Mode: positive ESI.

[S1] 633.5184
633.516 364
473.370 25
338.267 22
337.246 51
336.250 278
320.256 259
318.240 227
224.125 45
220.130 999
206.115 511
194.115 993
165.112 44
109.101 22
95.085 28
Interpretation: Formula candidates: C36H74O6P+ (84% of fragment height). Elutes at 27.3 min.

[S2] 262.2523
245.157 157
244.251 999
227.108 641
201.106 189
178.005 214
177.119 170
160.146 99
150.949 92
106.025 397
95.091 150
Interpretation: Tentative composition C18H32N+. Another ion of the same compound would help confirm this. Elutes at 29.7 min.

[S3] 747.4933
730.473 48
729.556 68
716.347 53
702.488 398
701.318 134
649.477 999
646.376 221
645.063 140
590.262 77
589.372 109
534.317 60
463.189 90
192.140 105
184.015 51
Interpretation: Tentative composition C41H73NaO8P+. A better scan would help confirm this. Elutes at 29.1 min.

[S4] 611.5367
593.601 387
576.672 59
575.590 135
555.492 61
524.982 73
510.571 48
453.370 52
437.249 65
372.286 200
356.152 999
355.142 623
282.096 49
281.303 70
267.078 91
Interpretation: Likely siloxane background ion. A better scan would help confirm this. (p = 0.93). Elutes at 27.3 min.

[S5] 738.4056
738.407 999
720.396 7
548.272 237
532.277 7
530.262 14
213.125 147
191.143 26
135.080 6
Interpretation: Formula candidates: C42H57N3NaO7+ (100% of fragment height). Elutes at 27.6 min.

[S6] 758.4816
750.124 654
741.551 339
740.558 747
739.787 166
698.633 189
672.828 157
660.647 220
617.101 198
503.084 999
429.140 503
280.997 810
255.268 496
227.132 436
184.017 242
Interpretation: Tentative composition C44H64N5O6+. Another ion of the same compound would help confirm this. Much of the strong signal is not assigned to this ion. Elutes at 28.9 min.

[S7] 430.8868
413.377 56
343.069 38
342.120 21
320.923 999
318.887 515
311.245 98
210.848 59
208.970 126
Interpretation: Likely inorganic or metal-containing ion. A better scan would help confirm this. (p = 0.78). Elutes at 30.0 min.

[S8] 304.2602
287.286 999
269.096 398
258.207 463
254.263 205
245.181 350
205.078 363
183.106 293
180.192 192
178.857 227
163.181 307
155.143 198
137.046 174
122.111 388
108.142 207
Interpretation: Composition C18H35NNaO+; not identified further. Another ion of the same compound would help confirm this. Much of the strong signal is not assigned to this ion. Elutes at 27.5 min.

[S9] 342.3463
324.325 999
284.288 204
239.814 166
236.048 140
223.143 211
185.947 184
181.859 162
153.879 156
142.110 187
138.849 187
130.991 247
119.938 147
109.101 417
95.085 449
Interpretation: Small ions: 109.101 C8H13+, 95.085 C7H11+. Elutes at 28.5 min.

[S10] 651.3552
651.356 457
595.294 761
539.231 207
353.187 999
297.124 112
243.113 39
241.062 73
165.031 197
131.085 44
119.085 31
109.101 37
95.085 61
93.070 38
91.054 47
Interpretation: Mass differences fit C4H8 to 595.294. Formula candidates: C35H57O7P2+ (100% of fragment height). The first would be C35H56O7P2 as [M+H]+. Under C35H57O7P2+: fragments: 595.294 C31H49O7P2+, 539.231 C27H41O7P2+, 353.187 C19H30O4P+, 297.124 C15H22O4P+, 241.062 C11H14O4P+, 165.031 C5H10O4P+, 131.085 C10H11+, 95.085 C7H11+, 91.054 C7H7+. Elutes at 28.0 min.

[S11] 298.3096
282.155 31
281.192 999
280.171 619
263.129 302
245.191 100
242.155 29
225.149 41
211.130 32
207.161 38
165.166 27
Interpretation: Tentative composition C19H40NO+. Elutes at 29.7 min.

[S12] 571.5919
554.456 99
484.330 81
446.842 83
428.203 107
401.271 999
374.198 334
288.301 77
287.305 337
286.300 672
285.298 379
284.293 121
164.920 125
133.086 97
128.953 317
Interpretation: Possibly a dimer of the ion at 286.300. Small ions: 133.086 C6H13O3+. Elutes at 28.6 min.

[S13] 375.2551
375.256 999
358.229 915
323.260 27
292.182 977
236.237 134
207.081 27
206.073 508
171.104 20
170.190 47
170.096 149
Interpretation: Mass differences fit NH3 to 358.229. Small ions: 170.096 C12H12N+. Formula candidates: C23H36ClN2+ (97% of fragment height). Elutes at 26.9 min.

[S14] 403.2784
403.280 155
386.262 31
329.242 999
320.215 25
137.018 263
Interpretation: Formula candidates: C20H39N2O6+ (60% of fragment height). Elutes at 29.9 min.

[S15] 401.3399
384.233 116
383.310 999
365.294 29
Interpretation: Composition C27H45O2+; not identified further. A better scan would help confirm this. Much of the strong signal is not assigned to this ion. Elutes at 28.5 min.

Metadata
Sample origin: Mus musculus
Instrument: LTQ Orbitrap Velos
Run details: material: brain cortex; time: 6 days; extract: MPLEx chloroform/methanol, lipid phase; method: LC-MS/MS lipidomics, positive mode, C18 150 mm; treatment: wild-type West Nile virus; strain: C57BL/6J
Study: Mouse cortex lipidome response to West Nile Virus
